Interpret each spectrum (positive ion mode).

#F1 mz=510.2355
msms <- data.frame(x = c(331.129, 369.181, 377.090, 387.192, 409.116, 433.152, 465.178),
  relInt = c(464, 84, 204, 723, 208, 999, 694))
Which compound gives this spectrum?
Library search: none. Ranked ion formulas (unconfirmed): C31H32N3O4+, score 0.24. Neutral losses: C2H7N to 465.178. Retention 437 s.

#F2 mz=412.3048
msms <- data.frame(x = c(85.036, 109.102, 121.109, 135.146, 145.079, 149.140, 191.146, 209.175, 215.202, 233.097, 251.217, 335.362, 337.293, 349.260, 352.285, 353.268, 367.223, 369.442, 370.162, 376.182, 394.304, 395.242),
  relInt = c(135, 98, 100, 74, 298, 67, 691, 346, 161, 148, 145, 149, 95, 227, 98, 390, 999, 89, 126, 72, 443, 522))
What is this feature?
Tentative composition C23H42NO5+. This scan alone may not settle the call. Much of the strong signal is not assigned to this ion. Retention 440 s.

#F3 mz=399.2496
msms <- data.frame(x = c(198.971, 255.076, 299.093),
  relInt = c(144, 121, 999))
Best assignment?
Composition C18H40O7P+; not identified further. This scan alone may not settle the call. Much of the strong signal is not assigned to this ion. Retention 447 s.

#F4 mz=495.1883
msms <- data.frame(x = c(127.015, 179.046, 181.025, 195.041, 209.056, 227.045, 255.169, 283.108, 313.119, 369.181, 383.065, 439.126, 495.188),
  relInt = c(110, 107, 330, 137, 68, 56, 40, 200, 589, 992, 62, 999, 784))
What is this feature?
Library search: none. Ranked ion formulas (unconfirmed): C21H37O9P2+, score 0.82. Top candidate: [M+H]+ of C21H36O9P2. If C21H37O9P2+: peaks explained: 439.126 C17H29O9P2+, 383.065 C13H21O9P2+, 369.181 C19H30O5P+, 313.119 C15H22O5P+, 283.108 C14H20O4P+, 227.045 C10H12O4P+, 209.056 C7H14O5P+, 195.041 C6H12O5P+, 181.025 C5H10O5P+, 179.046 C6H12O4P+, 127.015 C2H8O4P+. Neutral losses: C4H8 to 439.126. Retention 451 s.

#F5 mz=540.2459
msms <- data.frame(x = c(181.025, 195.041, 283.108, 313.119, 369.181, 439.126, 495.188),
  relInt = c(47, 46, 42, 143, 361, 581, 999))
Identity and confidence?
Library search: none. Ranked ion formulas (unconfirmed): C28H40NNaO6P+, score 0.13. Neutral losses: C2H7N to 495.188. Retention 454 s.

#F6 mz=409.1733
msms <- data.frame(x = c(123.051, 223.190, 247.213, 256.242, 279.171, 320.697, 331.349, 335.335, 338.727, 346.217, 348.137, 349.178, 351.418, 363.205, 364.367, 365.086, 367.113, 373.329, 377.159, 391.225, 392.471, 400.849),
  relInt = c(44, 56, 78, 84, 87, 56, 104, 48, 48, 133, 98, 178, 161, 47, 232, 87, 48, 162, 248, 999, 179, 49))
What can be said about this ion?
Tentative composition C23H25N2O5+. This scan alone may not settle the call. Much of the strong signal is not assigned to this ion. Retention 457 s.

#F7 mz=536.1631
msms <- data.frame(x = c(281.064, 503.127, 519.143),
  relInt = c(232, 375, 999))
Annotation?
Reads as siloxane background ion. This scan alone may not settle the call. Confidence 0.93. Retention 465 s.

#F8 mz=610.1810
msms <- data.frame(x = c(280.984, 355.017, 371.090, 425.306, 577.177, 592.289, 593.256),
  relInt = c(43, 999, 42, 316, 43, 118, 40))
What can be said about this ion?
Reads as siloxane background ion. This scan alone may not settle the call. Confidence 0.93. Retention 472 s.

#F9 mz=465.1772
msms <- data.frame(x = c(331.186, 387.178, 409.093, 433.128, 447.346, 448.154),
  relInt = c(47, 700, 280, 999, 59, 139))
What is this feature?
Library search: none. Ranked ion formulas (unconfirmed): C21H29N4O6S+, score 0.23. Retention 473 s.

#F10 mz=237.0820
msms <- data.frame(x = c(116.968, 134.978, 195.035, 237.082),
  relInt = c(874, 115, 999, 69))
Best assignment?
Likely calcium adduct ion: CaC8H21O3S+. Confidence 0.93. Retention 477 s.

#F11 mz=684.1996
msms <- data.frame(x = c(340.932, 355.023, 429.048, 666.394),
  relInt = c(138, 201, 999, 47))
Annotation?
Reads as siloxane background ion. This scan alone may not settle the call. Confidence 0.93. Retention 481 s.

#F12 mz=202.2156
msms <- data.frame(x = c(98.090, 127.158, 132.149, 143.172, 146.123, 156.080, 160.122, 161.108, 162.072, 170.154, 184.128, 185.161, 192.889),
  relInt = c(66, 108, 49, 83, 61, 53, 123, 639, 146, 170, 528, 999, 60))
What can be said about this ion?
Tentative composition C12H28NO+. Much of the strong signal is not assigned to this ion. Retention 489 s.

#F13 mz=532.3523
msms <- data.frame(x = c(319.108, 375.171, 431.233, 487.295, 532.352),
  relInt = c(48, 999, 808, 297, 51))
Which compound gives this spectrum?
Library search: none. Ranked ion formulas (unconfirmed): C31H51NO4P+, score 0.36. Neutral losses: C2H7N to 487.295. Retention 495 s.

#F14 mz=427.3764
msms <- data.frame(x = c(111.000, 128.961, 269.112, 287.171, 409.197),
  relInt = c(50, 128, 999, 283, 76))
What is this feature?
Composition C26H51O4+; not identified further. This scan alone may not settle the call. Much of the strong signal is not assigned to this ion. Retention 503 s.

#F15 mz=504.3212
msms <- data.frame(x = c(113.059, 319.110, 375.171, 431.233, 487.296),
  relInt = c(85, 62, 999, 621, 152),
  ann = c(NA, NA, "C21H28O4P+", "C25H36O4P+", "C29H44O4P+"))
What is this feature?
Tentative composition C29H47NO4P+. Confidence 0.59. Retention 504 s.
Structure candidates for C29H43O4P [M+NH4]+, most likely first: CC(C)(C)c1cc2c(c(C(C)(C)C)c1)OP(=O)(O)Oc1c(cc(C(C)(C)C)cc1C(C)(C)C)C2, p=0.29 | other, p=0.71

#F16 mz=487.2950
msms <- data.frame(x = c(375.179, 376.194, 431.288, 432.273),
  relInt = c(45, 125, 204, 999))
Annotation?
Composition C29H44O4P+; not identified further. This scan alone may not settle the call. Much of the strong signal is not assigned to this ion. Retention 517 s.

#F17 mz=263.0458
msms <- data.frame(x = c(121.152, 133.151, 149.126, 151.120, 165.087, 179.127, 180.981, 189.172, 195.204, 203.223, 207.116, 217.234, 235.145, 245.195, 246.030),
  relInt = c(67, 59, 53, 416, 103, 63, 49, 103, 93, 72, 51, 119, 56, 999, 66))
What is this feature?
Tentative composition C13H12O4P+. This scan alone may not settle the call. Much of the strong signal is not assigned to this ion. Retention 523 s.

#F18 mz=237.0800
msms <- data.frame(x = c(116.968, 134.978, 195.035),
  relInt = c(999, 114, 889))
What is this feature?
Likely calcium adduct ion: CaC8H21O3S+. Confidence 0.93. Retention 553 s.

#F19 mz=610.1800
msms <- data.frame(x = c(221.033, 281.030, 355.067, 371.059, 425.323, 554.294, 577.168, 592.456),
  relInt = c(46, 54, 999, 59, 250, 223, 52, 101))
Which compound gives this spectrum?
Reads as siloxane background ion. This scan alone may not settle the call. Confidence 0.93. Retention 566 s.

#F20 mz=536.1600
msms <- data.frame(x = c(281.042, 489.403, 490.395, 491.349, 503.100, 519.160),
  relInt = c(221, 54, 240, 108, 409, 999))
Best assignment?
Reads as siloxane background ion. This scan alone may not settle the call. Confidence 0.93. Retention 567 s.

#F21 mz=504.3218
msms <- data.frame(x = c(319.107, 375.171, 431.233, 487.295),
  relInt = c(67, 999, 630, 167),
  ann = c("C17H20O4P+", "C21H28O4P+", "C25H36O4P+", "C29H44O4P+"))
Annotation?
Tentative composition C29H47NO4P+. Confidence 0.59. Retention 570 s.
Structure candidates for C29H43O4P [M+NH4]+, most likely first: CC(C)(C)c1cc2c(c(C(C)(C)C)c1)OP(=O)(O)Oc1c(cc(C(C)(C)C)cc1C(C)(C)C)C2, p=0.39 | other, p=0.61

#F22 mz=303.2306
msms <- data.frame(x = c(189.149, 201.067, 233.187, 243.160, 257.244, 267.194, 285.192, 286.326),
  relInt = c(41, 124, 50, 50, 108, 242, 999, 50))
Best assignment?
Tentative composition C20H31O2+. This scan alone may not settle the call. Much of the strong signal is not assigned to this ion. Retention 596 s.

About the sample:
Source: Mus musculus
Instrument: LTQ Orbitrap Velos
Study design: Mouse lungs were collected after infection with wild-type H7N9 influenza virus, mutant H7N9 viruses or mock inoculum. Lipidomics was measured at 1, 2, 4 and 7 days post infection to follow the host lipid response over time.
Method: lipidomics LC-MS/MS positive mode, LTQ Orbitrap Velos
Material: lung
Time: 4 days
Treatment: mock infection (PBS)
Study: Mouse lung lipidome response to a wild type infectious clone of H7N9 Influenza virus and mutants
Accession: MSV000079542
